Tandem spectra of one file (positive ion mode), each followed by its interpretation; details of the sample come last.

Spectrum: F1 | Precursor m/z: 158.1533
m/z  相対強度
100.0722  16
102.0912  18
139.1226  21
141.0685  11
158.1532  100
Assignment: Tentative composition C9H20NO+. A better scan would help confirm this. Eluted at 270 s.

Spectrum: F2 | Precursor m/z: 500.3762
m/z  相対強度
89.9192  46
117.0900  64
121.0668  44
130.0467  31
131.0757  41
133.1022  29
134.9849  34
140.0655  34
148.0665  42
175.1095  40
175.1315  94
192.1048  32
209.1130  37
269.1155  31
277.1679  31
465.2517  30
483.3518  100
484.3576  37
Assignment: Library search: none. Formula: undetermined. Precursor loses NH3 to 483.3518. Eluted at 270 s.

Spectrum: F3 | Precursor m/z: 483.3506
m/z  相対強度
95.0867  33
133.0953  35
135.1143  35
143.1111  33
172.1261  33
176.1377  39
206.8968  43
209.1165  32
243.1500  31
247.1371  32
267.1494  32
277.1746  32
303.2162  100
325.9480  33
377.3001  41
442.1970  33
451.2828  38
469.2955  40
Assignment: Tentative composition C24H51O9+. A better scan would help confirm this. Some main peaks are unassigned, so the spectrum may be mixed. Eluted at 272 s.

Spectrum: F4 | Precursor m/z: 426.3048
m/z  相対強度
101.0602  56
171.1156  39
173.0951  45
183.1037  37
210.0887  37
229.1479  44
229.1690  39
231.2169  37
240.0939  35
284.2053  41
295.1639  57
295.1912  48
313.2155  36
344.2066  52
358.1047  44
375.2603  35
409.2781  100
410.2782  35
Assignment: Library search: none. Ranked ion formulas (unconfirmed): C20H44NO8+ (67% of fragment height). Precursor loses NH3 to 409.2781. Eluted at 274 s.

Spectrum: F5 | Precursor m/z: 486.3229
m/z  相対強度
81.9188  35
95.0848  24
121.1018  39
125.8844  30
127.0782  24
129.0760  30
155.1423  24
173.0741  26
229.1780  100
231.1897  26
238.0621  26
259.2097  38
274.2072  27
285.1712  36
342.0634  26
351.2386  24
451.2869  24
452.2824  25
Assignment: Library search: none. Formula: undetermined. Precursor loses H2O + NH3 to 451.2869. Fragments with one fitting formula: 121.1018 C9H13+. Eluted at 277 s.

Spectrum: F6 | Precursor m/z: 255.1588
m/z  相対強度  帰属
109.1007  20  C8H13+
112.0881  13
121.0647  13  C8H9O+
133.0862  14
137.1030  24
139.0745  12  C8H11O2+
149.1305  10
151.1468  11  C11H19+
152.0432  12
167.1473  22
177.0643  12
184.2003  13
195.1371  100  C12H19O2+
195.1644  15
197.1802  17
219.2162  14
242.1220  11
255.1589  94  precursor
Assignment: Tentative composition C14H23O4+. A better scan would help confirm this. Eluted at 278 s.

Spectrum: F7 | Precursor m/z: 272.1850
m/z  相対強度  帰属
107.0835  9
109.1028  18
123.1185  10
137.0937  8
139.0834  10
139.1110  10  C9H15O+
151.1495  9
153.0916  14  C9H13O2+
167.1499  10
175.1491  10  C13H19+
192.1407  11
195.1366  42  C12H19O2+
196.1410  18
199.1026  8
255.1150  8
255.1575  100  C14H23O4+
255.1901  8
256.1620  25
Assignment: Tentative composition C14H26NO4+. Eluted at 278 s.
Structure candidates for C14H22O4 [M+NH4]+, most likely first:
- diethyl bicyclo[2.2.2]octane-1,4-dicarboxylate, CCOC(=O)C12CCC(C(=O)OCC)(CC1)CC2: 15%
- none of these: 85%

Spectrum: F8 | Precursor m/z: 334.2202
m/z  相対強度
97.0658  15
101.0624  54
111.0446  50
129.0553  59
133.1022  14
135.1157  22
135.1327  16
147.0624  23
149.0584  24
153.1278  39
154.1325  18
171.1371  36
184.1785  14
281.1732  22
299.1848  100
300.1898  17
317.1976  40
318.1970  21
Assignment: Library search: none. Formula: undetermined. Precursor loses H2O + NH3 to 299.1848. Fragments with one fitting formula: 133.1022 C10H13+, 97.0658 C6H9O+. Eluted at 281 s.

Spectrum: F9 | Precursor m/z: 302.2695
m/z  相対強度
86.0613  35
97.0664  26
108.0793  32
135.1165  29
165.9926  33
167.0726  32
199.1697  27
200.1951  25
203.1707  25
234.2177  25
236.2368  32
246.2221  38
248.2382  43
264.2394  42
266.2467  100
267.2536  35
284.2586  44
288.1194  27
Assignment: Tentative composition C17H36NO3+. Eluted at 281 s.

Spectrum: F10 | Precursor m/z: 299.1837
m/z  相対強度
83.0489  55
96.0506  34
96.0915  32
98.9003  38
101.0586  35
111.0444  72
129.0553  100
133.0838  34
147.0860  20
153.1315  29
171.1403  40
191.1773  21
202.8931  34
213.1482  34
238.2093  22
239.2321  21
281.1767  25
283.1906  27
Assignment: Tentative composition C16H27O5+. Another ion of the same compound would help confirm this. Eluted at 281 s.

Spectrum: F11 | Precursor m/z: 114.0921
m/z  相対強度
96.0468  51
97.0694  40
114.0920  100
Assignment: The ion is C6H12NO+. A better scan would help confirm this. Eluted at 284 s.

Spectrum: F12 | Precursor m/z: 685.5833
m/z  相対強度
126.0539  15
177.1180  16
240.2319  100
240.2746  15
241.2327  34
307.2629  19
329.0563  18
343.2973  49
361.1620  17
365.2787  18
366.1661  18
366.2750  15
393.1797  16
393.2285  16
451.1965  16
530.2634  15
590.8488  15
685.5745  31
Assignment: The ion is C38H77N4O6+. A better scan would help confirm this. Eluted at 287 s.

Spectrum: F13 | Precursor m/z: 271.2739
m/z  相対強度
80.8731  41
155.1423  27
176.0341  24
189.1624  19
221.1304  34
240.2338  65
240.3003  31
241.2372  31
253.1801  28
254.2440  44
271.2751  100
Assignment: Tentative composition C16H35N2O+. A better scan would help confirm this. Eluted at 287 s.

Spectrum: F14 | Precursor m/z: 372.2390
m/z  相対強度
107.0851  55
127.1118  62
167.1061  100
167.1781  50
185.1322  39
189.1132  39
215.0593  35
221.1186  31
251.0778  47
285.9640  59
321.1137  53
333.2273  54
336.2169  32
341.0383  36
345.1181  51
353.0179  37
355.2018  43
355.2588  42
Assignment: Tentative composition C19H34NO6+. The call may need more than this one scan. Eluted at 288 s.

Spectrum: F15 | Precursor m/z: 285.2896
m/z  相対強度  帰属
86.0964  4  C5H12N+
121.1040  3
139.1134  4
141.0898  3
151.1497  5
183.1759  4
201.0343  3
204.2603  4
206.9597  4
231.1565  3
231.2714  5
235.7795  3
238.2340  4
240.2321  51  C15H30NO+
241.2346  12
251.1235  5
251.1976  3
285.2897  100  precursor
Assignment: Tentative composition C17H37N2O+. Eluted at 289 s.
Structure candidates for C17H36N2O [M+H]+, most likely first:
- N-[2-(dimethylamino)ethyl]tridecanamide, CCCCCCCCCCCCC(=O)NCCN(C)C: 13%
- N-[3-(Dimethylamino)propyl]dodecanamide, CCCCCCCCCCCC(=O)NCCCN(C)C: 8%
- N-[3-(ethylamino)propyl]dodecanamide, CCCCCCCCCCCC(=O)NCCCNCC: 5%
- none of these: 74%

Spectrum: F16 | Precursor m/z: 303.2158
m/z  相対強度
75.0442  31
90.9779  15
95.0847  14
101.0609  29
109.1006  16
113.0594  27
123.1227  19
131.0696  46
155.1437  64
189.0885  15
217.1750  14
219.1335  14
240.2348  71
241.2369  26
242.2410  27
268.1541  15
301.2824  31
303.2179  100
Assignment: Tentative composition C16H31O5+. A better scan would help confirm this. Eluted at 292 s.

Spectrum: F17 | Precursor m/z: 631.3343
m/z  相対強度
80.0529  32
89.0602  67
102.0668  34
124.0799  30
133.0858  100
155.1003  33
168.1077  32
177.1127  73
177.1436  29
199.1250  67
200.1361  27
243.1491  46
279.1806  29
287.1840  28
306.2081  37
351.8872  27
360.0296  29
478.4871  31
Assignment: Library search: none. Formula: undetermined. Fragments with one fitting formula: 89.0602 C4H9O2+. Eluted at 296 s.

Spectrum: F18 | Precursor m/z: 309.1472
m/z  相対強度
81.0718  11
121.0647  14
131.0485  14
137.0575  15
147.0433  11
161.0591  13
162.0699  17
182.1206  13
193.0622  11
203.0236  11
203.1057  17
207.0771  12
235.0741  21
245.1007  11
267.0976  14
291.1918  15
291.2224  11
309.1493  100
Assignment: Tentative composition C20H21O3+. A better scan would help confirm this. Eluted at 296 s.

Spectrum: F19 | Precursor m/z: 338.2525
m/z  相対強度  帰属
95.0817  9
119.0823  10
125.0337  12
131.0665  13
137.1297  9
155.1430  15  C10H19O+
173.1513  11
174.1637  11
193.1172  12
209.0526  11
210.1693  13
229.1783  100  C13H25O3+
229.2063  12
230.1882  27
301.2157  13
303.2156  80  C16H31O5+
304.2184  18
321.2286  28  C16H33O6+
Assignment: Ion C16H36NO6+, likely [M+NH4]+ of C16H32O6; structure open. Class: Glycerolipids. A better scan would help confirm this. Eluted at 298 s.
Structure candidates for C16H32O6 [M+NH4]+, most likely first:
- [3-(2,3-dihydroxypropoxy)-2-hydroxypropyl] decanoate, CCCCCCCCCC(=O)OCC(O)COCC(O)CO: 47%
- [2-(2,3-dihydroxypropoxy)-3-hydroxypropyl] decanoate, CCCCCCCCCC(=O)OCC(CO)OCC(O)CO: 4%
- none of these: 49%

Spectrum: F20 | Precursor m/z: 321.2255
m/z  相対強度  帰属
78.0662  11
81.0729  10
85.1013  11  C6H13+
95.0843  18  C7H11+
131.0700  9  C6H11O3+
132.0767  9
136.1073  10
155.1438  37  C10H19O+
171.1363  10  C10H19O2+
181.0114  10
194.9282  12
229.1795  100  C13H25O3+
230.1821  22
255.1163  10
267.0908  8
303.2224  64
304.2197  16
305.2173  9
Assignment: Ion C16H33O6+, likely [M+H]+ of C16H32O6; structure open. A better scan would help confirm this. Eluted at 298 s.
Structure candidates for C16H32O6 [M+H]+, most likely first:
- [3-(2,3-dihydroxypropoxy)-2-hydroxypropyl] decanoate, CCCCCCCCCC(=O)OCC(O)COCC(O)CO: 41%
- [2-(2,3-dihydroxypropoxy)-3-hydroxypropyl] decanoate, CCCCCCCCCC(=O)OCC(CO)OCC(O)CO: 5%
- none of these: 54%

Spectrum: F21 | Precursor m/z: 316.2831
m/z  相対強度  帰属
83.0870  8
86.0631  7
95.0847  9  C7H11+
97.0996  9  C7H13+
125.0937  7
197.1875  10
231.1654  8
246.8183  10
248.2319  10
250.2524  25  C17H32N+
263.2462  7
268.2519  9
278.2455  11
280.2626  100  C18H34NO+
281.2632  25
297.2083  7
298.2744  33  C18H36NO2+
316.2838  27  precursor
Assignment: Tentative composition C18H38NO3+. Eluted at 298 s.

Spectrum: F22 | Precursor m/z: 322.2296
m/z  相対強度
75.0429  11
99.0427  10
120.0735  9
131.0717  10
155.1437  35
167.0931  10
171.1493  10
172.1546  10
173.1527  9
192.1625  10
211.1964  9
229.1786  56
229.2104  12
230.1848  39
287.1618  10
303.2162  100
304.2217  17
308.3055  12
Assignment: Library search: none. Formula: undetermined. Fragments with one fitting formula: 75.0429 C3H7O2+. Eluted at 300 s.

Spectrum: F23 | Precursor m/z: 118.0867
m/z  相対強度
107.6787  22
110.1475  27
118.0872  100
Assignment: The ion is C5H12NO2+. A better scan would help confirm this. Eluted at 300 s.

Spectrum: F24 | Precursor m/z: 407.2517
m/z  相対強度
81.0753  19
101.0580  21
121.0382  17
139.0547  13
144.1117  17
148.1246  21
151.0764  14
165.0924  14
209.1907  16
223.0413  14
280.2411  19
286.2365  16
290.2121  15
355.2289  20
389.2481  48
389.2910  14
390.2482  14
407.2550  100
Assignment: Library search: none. Formula: undetermined. Fragments with one fitting formula: 144.1117 C6H14N3O+. Eluted at 302 s.

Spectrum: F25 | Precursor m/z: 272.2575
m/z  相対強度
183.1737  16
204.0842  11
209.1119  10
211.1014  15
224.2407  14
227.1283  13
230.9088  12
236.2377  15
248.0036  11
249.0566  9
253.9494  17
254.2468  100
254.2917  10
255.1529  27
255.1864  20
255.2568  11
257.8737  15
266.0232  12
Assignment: The ion is C16H34NO2+. Eluted at 304 s.

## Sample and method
Sample origin: Homo sapiens
Instrument: maXis
Study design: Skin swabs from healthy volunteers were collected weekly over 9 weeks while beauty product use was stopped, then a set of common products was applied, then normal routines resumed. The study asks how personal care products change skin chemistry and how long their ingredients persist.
Sample: time: week 5.5; method: C18 positive ESI, maXis Q-TOF; treatment: common beauty products applied; material: skin swab, Arm; clinical group: healthy
Project: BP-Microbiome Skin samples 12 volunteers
